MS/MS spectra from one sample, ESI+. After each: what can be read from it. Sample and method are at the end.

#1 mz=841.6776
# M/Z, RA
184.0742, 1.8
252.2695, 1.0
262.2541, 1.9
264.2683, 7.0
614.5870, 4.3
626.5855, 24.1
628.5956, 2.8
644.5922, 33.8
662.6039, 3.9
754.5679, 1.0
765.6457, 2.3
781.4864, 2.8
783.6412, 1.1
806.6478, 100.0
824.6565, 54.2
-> Tentative composition C48H94N2O7P+. RT 439 s.
Peak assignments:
264.2683 C18H34N+
614.5870 C41H76NO2+
626.5855 C42H76NO2+
824.6565 C48H91NO7P+

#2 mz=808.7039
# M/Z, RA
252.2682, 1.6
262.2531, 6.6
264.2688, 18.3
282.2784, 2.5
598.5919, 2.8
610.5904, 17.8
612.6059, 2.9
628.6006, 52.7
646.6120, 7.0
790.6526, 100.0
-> Tentative composition C49H94NO7+. This scan alone may not settle the call. RT 443 s.

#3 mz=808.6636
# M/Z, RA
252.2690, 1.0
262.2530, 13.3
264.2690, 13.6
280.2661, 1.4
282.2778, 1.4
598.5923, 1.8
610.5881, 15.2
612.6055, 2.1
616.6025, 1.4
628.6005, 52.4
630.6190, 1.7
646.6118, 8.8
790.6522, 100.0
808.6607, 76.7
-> Precursor loses C6H12O6 to 628.6005. Formula: undetermined. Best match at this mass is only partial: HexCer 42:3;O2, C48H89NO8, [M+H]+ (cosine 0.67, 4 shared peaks). RT 453 s.

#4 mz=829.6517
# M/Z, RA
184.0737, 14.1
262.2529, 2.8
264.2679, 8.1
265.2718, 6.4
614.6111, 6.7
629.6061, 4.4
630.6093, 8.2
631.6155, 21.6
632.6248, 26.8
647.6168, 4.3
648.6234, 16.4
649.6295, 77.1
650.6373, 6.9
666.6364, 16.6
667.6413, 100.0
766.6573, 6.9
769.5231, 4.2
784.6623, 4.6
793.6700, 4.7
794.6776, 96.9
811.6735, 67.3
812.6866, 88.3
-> Tentative composition C49H90NaO8+. This ion alone may not settle the call. RT 469 s.

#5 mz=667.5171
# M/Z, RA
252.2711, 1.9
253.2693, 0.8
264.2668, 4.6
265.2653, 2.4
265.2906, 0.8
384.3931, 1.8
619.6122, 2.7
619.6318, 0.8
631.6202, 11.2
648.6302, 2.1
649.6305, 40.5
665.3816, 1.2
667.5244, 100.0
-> Likely inorganic or metal-containing ion. RT 485 s.

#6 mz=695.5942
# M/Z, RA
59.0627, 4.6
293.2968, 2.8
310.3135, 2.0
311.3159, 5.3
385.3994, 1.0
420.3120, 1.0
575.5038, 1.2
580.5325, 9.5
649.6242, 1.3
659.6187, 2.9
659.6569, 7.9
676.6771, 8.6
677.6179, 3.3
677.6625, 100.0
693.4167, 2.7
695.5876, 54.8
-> Likely inorganic or metal-containing ion. RT 506 s.

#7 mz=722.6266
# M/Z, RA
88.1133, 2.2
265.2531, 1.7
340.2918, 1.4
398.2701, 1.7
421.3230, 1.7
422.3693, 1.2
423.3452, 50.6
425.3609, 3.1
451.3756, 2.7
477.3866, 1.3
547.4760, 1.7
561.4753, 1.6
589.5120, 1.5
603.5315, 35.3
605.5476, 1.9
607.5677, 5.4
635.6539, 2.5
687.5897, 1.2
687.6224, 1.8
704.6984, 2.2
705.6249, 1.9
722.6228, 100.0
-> Formula: undetermined. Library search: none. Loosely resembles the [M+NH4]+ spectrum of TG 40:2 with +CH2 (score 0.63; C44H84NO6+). RT 538 s.

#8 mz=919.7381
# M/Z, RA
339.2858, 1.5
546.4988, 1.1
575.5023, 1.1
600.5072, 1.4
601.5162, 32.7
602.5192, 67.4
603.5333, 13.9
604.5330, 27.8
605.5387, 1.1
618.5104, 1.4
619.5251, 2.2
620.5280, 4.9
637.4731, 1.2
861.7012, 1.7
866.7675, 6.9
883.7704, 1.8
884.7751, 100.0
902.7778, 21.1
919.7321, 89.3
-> Tentative composition C57H100NaO7+. This ion alone may not settle the call. RT 563 s.

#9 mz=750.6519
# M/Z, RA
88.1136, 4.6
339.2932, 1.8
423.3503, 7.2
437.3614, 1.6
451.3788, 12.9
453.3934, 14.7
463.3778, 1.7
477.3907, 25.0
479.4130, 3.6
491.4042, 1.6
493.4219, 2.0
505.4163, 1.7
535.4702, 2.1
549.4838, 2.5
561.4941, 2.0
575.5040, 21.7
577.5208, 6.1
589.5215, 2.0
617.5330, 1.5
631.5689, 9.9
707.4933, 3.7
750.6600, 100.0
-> Composition C46H88NO6+; not identified further. Likely class: Glycerolipids. RT 565 s.
Peak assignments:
437.3614 C27H49O4+
451.3788 C28H51O4+
453.3934 C28H53O4+
463.3778 C29H51O4+
535.4702 C34H63O4+
575.5040 C37H67O4+
577.5208 C37H69O4+
589.5215 C38H69O4+
750.6600 precursor

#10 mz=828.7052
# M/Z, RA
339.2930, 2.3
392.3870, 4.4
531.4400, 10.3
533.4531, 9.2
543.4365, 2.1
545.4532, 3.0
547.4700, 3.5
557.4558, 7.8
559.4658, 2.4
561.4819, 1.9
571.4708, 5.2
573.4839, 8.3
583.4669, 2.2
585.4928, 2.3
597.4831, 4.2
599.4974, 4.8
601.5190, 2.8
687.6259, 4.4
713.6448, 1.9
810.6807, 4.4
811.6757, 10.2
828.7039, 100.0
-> Composition C52H94NO6+; not identified further. This scan alone may not settle the call. RT 575 s.

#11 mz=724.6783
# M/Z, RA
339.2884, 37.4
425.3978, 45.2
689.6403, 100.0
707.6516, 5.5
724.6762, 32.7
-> Composition C45H90NO5+; not identified further. RT 578 s.

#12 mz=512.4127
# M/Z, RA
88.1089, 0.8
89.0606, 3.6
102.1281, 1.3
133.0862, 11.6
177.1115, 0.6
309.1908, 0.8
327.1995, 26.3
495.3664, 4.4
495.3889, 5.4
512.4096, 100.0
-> Precursor loses NH3 to 495.3889. Fragments with one fitting formula: 133.0862 C6H13O3+, 102.1281 C6H16N+, 89.0606 C4H9O2+. Possible markers: 133.0862 (polyethylene glycol unit). Formula: undetermined. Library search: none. RT 641 s.

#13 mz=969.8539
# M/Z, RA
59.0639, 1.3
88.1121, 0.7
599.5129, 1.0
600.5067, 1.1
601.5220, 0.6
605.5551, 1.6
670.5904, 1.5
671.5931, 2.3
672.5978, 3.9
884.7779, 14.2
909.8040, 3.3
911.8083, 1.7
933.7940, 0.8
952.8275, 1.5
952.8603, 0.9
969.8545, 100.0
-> Composition C61H113N2O6+; not identified further. This ion alone may not settle the call. RT 643 s.
Peak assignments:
88.1121 C5H14N+
599.5129 C38H67N2O3+
605.5551 C42H71NO+•
670.5904 C44H78O4+•
671.5931 C39H79N2O6+
909.8040 C58H105N2O5+
911.8083 C59H107O6+
952.8275 C61H110NO6+
969.8545 precursor

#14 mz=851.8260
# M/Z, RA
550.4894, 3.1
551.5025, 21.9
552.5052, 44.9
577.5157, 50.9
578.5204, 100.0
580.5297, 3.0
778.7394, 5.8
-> Tentative composition C54H108NO5+. What was isolated is the M+1 isotope of that ion. RT 657 s.

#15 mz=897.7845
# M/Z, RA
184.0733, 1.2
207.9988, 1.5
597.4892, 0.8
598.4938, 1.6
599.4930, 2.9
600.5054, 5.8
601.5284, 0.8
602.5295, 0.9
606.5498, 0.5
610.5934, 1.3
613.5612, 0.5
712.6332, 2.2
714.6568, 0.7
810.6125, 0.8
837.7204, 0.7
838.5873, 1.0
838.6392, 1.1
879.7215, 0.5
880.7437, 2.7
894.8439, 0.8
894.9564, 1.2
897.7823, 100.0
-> Composition C56H106NaO6+; not identified further. This ion alone may not settle the call. RT 658 s.

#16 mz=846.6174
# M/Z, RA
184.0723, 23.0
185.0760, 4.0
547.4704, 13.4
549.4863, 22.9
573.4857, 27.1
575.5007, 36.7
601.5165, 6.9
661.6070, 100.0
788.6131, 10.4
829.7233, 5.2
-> Likely formula C46H88NO10P ([M+H]+, ion C46H89NO10P+). RT 719 s.
Peak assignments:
184.0723 C9H12O4+•
547.4704 C35H63O4+
549.4863 C35H65O4+
573.4857 C37H65O4+
575.5007 C37H67O4+
601.5165 C39H69O4+
788.6131 C44H87NO8P+

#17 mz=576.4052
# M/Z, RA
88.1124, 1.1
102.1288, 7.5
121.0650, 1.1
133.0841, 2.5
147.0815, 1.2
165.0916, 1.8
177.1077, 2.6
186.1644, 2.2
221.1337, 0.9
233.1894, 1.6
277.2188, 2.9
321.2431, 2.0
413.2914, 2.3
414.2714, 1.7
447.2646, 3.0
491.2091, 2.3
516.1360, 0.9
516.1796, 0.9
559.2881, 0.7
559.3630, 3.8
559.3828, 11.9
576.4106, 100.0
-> Precursor loses NH3 to 559.3828. Fragments with one fitting formula: 165.0916 C10H13O2+, 121.0650 C8H9O+, 88.1124 C5H14N+. Formula: undetermined. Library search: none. RT 809 s.

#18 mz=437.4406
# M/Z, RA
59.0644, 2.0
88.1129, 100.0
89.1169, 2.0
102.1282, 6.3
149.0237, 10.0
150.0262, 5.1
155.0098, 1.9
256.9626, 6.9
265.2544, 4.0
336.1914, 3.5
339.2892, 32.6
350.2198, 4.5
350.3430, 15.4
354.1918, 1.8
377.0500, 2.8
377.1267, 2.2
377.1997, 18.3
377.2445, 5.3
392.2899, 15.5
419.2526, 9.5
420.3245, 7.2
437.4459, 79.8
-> Fragments with one fitting formula: 102.1282 C6H16N+, 88.1129 C5H14N+. Formula: undetermined. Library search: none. RT 814 s.

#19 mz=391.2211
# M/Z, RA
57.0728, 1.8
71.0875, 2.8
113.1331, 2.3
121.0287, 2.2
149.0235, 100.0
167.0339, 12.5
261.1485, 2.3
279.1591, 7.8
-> Formula: undetermined. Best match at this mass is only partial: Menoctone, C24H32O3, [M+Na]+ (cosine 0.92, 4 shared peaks). RT 862 s.

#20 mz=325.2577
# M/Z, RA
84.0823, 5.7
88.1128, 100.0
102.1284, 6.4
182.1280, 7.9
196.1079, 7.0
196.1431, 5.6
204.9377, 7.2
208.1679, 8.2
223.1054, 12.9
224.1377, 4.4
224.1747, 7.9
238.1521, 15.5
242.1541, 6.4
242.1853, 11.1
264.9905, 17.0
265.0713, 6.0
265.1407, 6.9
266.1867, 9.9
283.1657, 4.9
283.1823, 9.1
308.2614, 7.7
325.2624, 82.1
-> Fragments with one fitting formula: 102.1284 C6H16N+, 88.1128 C5H14N+. Formula: undetermined. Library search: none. RT 873 s.

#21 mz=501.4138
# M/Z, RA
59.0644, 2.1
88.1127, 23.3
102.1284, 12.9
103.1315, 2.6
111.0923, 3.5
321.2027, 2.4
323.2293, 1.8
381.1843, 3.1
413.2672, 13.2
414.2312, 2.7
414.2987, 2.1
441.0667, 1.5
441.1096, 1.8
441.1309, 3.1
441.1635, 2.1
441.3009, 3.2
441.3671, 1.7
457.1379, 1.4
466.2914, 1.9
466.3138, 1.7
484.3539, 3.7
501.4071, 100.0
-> Fragments with one fitting formula: 111.0923 C6H11N2+, 102.1284 C6H16N+, 88.1127 C5H14N+. Formula: undetermined. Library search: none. RT 874 s.

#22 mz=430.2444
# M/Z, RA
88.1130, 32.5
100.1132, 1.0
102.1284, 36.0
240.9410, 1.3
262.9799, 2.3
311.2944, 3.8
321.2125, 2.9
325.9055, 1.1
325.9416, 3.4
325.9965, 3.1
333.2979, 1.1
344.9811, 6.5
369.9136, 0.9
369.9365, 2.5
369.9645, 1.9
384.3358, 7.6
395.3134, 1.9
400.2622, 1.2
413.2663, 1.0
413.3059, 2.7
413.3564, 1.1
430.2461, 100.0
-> Fragments with one fitting formula: 102.1284 C6H16N+, 88.1130 C5H14N+. Formula: undetermined. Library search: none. RT 920 s.

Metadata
Run type: pooled QC
Data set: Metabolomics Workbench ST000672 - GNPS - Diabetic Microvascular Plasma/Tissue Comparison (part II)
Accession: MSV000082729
